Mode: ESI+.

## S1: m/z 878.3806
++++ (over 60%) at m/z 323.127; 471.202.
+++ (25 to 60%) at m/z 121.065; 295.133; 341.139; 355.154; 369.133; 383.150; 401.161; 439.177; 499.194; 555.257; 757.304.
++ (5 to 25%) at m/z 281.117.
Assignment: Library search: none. No formula scored well. Elutes at 290 s.

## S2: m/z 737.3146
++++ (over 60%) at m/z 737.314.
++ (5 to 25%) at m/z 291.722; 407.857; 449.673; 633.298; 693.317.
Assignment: Best ion formula, uncertain: C38H50NaO13+. This scan alone may not settle the call. Elutes at 281 s.

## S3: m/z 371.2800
++++ (over 60%) at m/z 371.280 [C21H39O5+ precursor].
+++ (25 to 60%) at m/z 69.071 [C5H9+]; 83.086 [C6H11+]; 255.232 [C16H31O2+].
++ (5 to 25%) at m/z 55.055 [C4H7+]; 67.055 [C5H7+]; 81.071 [C6H9+]; 95.086 [C7H11+]; 97.102 [C7H13+]; 121.102 [C9H13+]; 135.116 [C10H15+]; 149.133 [C11H17+]; 219.212 [C16H27+]; 237.222 [C16H29O+].
Assignment: Best ion formula, uncertain: C21H39O5+. (p = 0.81). Elutes at 289 s.

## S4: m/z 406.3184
++++ (over 60%) at m/z 371.281.
+++ (25 to 60%) at m/z 237.222; 255.233.
++ (5 to 25%) at m/z 57.071; 69.071; 71.086; 81.071; 83.086; 95.086; 97.102; 121.102; 135.117; 149.133; 219.212.
Assignment: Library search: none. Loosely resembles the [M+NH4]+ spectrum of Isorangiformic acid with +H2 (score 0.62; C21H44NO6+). Tentative formulas, best first: C21H44NO6+ 0.11. Mass differences fit H2O + NH3 to 371.281. By mass alone: 149.133 C11H17+, 135.117 C10H15+, 121.102 C9H13+, 97.102 C7H13+, 95.086 C7H11+, 83.086 C6H11+, 81.071 C6H9+, 71.086 C5H11+, 69.071 C5H9+, 57.071 C4H9+. Elutes at 297 s.

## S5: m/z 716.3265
++++ (over 60%) at m/z 95.013 [C5H3O2+]; 481.185 [C27H29O8+]; 551.226 [C31H35O9+].
+++ (25 to 60%) at m/z 463.174 [C27H27O7+].
++ (5 to 25%) at m/z 251.106 [C17H15O2+]; 319.133 [C21H19O3+]; 345.169 [C20H25O5+]; 361.142 [C23H21O4+]; 421.164 [C25H25O6+]; 435.179 [C26H27O6+]; 453.191 [C26H29O7+]; 491.203 [C29H31O7+]; 533.212 [C23H35NO13+•]; 699.300 [C37H47O13+ (loss of NH3)].
Assignment: C37H50NO13+; most likely C37H46O13 as [M+NH4]+. No structure assigned. (p = 0.74). Elutes at 258 s.
Possible structures for C37H46O13 [M+NH4]+ (probability): COC(=O)CC1C2(C)CC34OC5(C)OC67C(CC(=O)OC6C3(OC(=O)C(C)C)C2OC(=O)C(C)C)C(C)(C(=O)c2ccoc2)CCC7(O5)C14C (10%); something else (90%)

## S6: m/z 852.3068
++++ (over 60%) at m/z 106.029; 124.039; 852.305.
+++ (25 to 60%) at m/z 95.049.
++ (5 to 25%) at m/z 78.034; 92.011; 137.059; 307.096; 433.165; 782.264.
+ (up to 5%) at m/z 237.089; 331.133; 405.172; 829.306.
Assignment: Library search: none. No formula scored well. By mass alone: 95.049 C6H7O+, 78.034 C5H4N+. Elutes at 247 s.

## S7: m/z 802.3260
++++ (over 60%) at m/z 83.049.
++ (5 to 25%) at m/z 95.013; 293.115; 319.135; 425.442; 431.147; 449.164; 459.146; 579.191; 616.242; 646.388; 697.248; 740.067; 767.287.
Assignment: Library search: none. No formula scored well. Mass differences fit H2O + NH3 to 767.287. By mass alone: 95.013 C5H3O2+, 83.049 C5H7O+. Elutes at 259 s.

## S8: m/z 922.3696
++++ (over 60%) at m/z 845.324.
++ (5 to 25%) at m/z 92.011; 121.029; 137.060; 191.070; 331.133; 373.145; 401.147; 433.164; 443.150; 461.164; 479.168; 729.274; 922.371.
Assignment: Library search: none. No formula scored well. Elutes at 264 s.

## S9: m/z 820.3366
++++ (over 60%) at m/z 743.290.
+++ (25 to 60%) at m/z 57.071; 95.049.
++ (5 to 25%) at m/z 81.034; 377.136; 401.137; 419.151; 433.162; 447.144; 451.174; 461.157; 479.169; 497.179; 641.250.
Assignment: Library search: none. No formula scored well. By mass alone: 81.034 C5H5O+, 57.071 C4H9+. Elutes at 258 s.

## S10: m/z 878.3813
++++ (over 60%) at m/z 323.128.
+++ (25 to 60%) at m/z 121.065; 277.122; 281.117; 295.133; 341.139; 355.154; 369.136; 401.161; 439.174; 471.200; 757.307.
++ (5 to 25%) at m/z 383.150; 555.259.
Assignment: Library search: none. No formula scored well. Elutes at 293 s.

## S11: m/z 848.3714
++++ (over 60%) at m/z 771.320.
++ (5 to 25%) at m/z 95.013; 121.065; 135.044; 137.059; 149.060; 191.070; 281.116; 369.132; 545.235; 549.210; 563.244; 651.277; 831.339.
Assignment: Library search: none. No formula scored well. By mass alone: 95.013 C5H3O2+. Elutes at 270 s.

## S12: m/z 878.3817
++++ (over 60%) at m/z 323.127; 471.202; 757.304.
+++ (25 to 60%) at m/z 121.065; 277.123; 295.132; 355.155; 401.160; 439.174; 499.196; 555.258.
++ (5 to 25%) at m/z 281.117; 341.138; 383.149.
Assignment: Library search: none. No formula scored well. Elutes at 282 s.

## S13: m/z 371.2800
++++ (over 60%) at m/z 371.280 [C21H39O5+ precursor].
+++ (25 to 60%) at m/z 69.071 [C5H9+]; 73.048; 81.071 [C6H9+]; 83.086 [C6H11+]; 91.058; 97.101 [C7H13+]; 285.010; 355.071.
++ (5 to 25%) at m/z 55.055 [C4H7+]; 95.086 [C7H11+]; 121.101 [C9H13+]; 237.222 [C16H29O+]; 255.231 [C16H31O2+].
Assignment: Best ion formula, uncertain: C21H39O5+. This scan alone may not settle the call. (p = 0.81). Elutes at 293 s.

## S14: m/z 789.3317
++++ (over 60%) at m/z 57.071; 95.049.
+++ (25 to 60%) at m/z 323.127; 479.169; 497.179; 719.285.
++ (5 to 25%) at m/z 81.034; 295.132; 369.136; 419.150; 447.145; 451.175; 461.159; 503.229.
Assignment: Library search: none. No formula scored well. By mass alone: 81.034 C5H5O+, 57.071 C4H9+. Elutes at 257 s.

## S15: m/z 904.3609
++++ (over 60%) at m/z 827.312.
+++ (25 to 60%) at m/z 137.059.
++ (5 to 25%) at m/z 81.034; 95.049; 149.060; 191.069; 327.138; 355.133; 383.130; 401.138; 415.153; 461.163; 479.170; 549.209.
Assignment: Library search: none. No formula scored well. By mass alone: 95.049 C6H7O+, 81.034 C5H5O+. Elutes at 286 s.

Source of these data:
Mass spectrometer: LTQ Orbitrap
Preparation in this study: Pure compounds analysed by LC-MS/MS on an LTQ Orbitrap in positive ion mode.
Material: pure plant-isolated natural compound
Run type: standard
Method: LTQ Orbitrap, positive mode
Title: MSMS-Chooser-[PF078-Stds-01]
